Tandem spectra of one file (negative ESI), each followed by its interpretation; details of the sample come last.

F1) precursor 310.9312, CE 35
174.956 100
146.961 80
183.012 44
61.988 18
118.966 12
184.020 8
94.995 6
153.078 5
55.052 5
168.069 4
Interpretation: Reads as inorganic or metal-containing ion. Confidence 0.80. The spectrum may be mixed. Eluted at 511 s.

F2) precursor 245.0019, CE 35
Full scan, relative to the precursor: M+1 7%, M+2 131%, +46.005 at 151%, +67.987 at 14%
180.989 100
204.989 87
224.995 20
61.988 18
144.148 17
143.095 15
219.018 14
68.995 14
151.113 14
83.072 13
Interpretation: Neutral losses: HF to 224.995. Eluted at 511 s.

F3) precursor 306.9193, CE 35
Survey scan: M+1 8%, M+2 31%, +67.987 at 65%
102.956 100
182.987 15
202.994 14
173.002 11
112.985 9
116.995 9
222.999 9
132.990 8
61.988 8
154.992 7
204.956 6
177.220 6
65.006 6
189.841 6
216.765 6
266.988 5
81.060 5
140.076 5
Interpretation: Reads as salt cluster ion (C4O4ClF6Na2-). Confidence 0.94. Eluted at 511 s.

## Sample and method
Sample origin: Vibrio cholerae
Acquired on: Thermo Fusion Orbitrap
Study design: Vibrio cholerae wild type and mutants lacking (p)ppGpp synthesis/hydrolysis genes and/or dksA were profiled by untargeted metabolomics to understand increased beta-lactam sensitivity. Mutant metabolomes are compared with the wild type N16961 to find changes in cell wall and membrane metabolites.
This injection: strain: N16961 background; method: rp neg; material: bacterial cells; sample source: Bacterial origin; factor: mutanat
Dataset: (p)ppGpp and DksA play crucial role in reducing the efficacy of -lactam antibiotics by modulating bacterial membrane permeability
